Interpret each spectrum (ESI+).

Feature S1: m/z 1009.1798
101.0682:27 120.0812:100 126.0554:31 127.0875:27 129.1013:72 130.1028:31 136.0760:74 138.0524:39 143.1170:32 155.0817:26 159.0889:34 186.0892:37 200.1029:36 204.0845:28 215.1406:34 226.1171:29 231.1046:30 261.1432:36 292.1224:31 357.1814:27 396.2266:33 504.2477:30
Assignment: Small ions: 136.0760 C8H10NO+, 126.0554 C6H8NO2+. Possible markers: 136.0760 (tyrosine immonium). Retention time: 355 s.

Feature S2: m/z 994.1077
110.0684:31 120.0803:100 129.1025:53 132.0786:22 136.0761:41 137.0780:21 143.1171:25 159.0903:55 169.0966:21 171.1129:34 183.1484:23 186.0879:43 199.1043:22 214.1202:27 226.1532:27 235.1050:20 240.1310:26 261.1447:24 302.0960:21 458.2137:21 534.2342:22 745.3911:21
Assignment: Small ions: 136.0761 C8H10NO+. Possible markers: 136.0761 (tyrosine immonium). Retention time: 357 s.

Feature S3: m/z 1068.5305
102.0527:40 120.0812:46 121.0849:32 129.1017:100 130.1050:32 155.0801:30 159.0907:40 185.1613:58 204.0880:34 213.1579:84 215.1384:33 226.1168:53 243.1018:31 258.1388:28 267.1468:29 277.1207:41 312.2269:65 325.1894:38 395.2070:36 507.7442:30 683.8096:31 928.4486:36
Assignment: Small ions: 121.0849 C5H13O3+. Retention time: 362 s.

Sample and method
Organism: Homo sapiens
Mass spectrometer: maXis
Preparation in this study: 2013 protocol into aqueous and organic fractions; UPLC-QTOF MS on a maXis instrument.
Method: aqueous extract, maXis
Material: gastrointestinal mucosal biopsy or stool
Dataset: Human dataset
Tags: Human, Gastrointestinal tract
MassIVE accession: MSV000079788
